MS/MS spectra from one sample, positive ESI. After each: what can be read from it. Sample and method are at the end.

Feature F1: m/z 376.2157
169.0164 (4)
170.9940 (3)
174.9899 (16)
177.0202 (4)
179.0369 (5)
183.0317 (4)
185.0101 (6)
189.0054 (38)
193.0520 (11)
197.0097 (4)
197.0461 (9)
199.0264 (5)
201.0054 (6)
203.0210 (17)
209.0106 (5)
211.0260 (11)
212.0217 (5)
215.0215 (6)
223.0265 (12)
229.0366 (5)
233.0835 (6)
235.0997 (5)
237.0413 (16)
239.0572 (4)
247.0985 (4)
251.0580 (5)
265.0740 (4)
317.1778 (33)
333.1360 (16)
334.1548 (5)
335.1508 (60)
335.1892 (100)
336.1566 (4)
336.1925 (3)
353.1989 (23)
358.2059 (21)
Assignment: Reads as calcium adduct ion (CaC17H37N2O2Cl+). RT = 422 s

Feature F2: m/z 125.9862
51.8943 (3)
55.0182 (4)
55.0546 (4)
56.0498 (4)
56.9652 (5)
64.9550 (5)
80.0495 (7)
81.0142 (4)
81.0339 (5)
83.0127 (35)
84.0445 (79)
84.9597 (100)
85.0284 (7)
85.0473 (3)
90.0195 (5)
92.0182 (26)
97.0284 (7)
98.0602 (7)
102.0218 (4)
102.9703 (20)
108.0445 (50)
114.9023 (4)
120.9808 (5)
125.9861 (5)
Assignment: Likely inorganic or metal-containing ion. A better scan would help confirm this. RT = 417 s

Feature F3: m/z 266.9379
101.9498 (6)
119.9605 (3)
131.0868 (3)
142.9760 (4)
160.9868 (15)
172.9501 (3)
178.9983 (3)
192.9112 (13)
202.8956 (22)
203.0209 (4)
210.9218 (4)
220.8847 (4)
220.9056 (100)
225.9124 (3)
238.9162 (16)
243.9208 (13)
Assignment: Likely inorganic or metal-containing ion. RT = 413 s

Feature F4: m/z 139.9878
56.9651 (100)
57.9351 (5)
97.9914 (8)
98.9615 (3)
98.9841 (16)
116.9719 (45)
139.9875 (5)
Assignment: Likely inorganic or metal-containing ion. RT = 421 s

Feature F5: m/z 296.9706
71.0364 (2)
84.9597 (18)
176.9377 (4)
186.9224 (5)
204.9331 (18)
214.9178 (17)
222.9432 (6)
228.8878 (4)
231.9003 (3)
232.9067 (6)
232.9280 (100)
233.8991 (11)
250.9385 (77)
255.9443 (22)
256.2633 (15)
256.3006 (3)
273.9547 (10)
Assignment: Likely inorganic or metal-containing ion. RT = 418 s

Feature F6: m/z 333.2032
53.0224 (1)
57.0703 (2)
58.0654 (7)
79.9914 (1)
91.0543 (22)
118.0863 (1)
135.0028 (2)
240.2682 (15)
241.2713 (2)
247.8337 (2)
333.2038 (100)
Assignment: Best ion formula, uncertain: C18H30NaO4+. A better scan would help confirm this. RT = 411 s.
Peak formulas, by exact mass: 57.0703 = C4H9+; 91.0543 = C7H7+; 333.2038 = precursor

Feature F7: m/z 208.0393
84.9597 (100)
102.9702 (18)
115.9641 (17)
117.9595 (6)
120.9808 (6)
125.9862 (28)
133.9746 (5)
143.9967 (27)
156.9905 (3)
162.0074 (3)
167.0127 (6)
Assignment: Reads as calcium adduct ion (CaC7H10N3O2+). RT = 420 s

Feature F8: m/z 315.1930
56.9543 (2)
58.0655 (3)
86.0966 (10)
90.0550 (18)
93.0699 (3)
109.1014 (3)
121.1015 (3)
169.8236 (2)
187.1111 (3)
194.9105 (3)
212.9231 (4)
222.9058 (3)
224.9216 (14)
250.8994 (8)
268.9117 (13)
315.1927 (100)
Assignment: Low-mass fragments fit 121.1015 C9H13+, 109.1014 C8H13+, 93.0699 C7H9+, 90.0550 C3H8NO2+, 86.0966 C5H12N+, 58.0655 C3H8N+. RT = 418 s

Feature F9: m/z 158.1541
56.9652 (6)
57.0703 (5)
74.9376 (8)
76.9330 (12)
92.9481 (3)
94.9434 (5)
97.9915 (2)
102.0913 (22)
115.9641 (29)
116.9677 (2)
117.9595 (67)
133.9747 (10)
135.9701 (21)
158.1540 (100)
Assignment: Best ion formula, uncertain: C9H20NO+. The call may need more than this one scan. RT = 425 s

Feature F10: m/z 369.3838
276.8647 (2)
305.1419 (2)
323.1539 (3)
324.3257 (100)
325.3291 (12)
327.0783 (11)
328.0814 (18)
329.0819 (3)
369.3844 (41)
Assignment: Best ion formula, uncertain: C23H49N2O+. The call may need more than this one scan. RT = 423 s.
Peak formulas, by exact mass: 324.3257 = C21H42NO+; 369.3844 = precursor
Chance of each structure for C23H48N2O [M+H]+: Stearamidopropyl dimethylamine, CCCCCCCCCCCCCCCCCC(=O)NCCCN(C)C: 0.56; something else: 0.44

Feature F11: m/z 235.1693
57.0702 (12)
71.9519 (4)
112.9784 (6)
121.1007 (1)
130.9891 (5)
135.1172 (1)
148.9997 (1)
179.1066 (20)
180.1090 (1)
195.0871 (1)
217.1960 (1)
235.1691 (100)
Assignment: Likely formula C15H22O2 ([M+H]+, ion C15H23O2+). A better scan would help confirm this. RT = 429 s.
Peak formulas, by exact mass: 57.0702 = C4H9+; 121.1007 = C9H13+; 135.1172 = C10H15+; 179.1066 = C11H15O2+; 235.1691 = precursor
Chance of each structure for C15H22O2 [M+H]+: 3,5-Ditert-butyl-4-hydroxybenzaldehyde, CC(C)(C)c1cc(C=O)cc(C(C)(C)C)c1O: 0.42; 3,5-Di-tert-butylsalicylaldehyde, CC(C)(C)c1cc(C=O)c(O)c(C(C)(C)C)c1: 0.09; 5-tert-butyl-2,2,7-trimethyl-3H-1-benzofuran-6-ol, Cc1c(O)c(C(C)(C)C)cc2c1OC(C)(C)C2: 0.03; something else: 0.46

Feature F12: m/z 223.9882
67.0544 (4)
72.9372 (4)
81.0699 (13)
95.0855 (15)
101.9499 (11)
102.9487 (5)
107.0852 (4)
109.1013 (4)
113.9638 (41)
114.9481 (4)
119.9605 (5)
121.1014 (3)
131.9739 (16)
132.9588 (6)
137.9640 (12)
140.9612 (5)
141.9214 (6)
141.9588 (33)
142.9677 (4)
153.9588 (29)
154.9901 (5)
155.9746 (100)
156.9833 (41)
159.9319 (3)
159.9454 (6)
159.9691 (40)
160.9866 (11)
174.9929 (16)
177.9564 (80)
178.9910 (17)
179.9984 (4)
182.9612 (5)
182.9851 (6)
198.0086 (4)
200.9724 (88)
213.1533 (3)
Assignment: Likely inorganic or metal-containing ion. RT = 422 s

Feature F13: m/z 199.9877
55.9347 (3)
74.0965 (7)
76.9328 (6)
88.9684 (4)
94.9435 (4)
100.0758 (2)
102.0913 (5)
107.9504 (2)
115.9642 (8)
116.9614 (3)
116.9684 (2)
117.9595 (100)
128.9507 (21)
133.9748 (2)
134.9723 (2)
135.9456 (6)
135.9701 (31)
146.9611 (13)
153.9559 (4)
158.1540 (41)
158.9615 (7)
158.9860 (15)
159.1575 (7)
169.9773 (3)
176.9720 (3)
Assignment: Likely inorganic or metal-containing ion. RT = 419 s

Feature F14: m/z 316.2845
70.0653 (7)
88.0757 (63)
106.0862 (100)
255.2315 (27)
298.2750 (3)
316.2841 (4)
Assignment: Likely formula C18H37NO3 ([M+H]+, ion C18H38NO3+). RT = 428 s.
Peak formulas, by exact mass: 70.0653 = C4H8N+; 88.0757 = C4H10NO+; 106.0862 = C4H12NO2+; 255.2315 = C16H31O2+; 316.2841 = precursor
Chance of each structure for C18H37NO3 [M+H]+: N,N-bis(2-hydroxyethyl)tetradecanamide, CCCCCCCCCCCCCC(=O)N(CCO)CCO: 0.30; something else: 0.70

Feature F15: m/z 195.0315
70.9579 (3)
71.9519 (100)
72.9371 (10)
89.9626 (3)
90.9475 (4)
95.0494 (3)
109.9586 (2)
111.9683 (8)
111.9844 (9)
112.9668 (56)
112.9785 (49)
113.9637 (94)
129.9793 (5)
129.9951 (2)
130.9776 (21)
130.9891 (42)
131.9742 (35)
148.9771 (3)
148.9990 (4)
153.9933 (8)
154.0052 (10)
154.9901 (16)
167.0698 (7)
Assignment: Likely inorganic or metal-containing ion. RT = 431 s

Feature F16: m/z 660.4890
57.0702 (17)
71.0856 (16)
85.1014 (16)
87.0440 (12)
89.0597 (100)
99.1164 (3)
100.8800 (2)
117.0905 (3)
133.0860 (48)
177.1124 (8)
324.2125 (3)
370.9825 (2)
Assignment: Tentatively CCCCCCCCCCOCCOCCOCCOCCOCCOCCOCCOCCOCCOCCOCCO or a related isomer (C32H66O12, [M+NH4]+). Likely class: Organooxygen compounds. RT = 430 s.
Peak formulas, by exact mass: 57.0702 = C4H9+; 71.0856 = C5H11+; 85.1014 = C6H13+; 87.0440 = C4H7O2+; 89.0597 = C4H9O2+; 133.0860 = C6H13O3+; 177.1124 = C8H17O4+
Chance of each structure for C32H66O12 [M+NH4]+: CCCCCCCCCCOCCOCCOCCOCCOCCOCCOCCOCCOCCOCCOCCO: 0.61; something else: 0.39

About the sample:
Species named by the depositors: Mammalia
MS platform: Q Exactive
Material: in vitro digested food
Method: LC-MS/MS, Q Exactive, DDA
Extract: 50% methanol
Data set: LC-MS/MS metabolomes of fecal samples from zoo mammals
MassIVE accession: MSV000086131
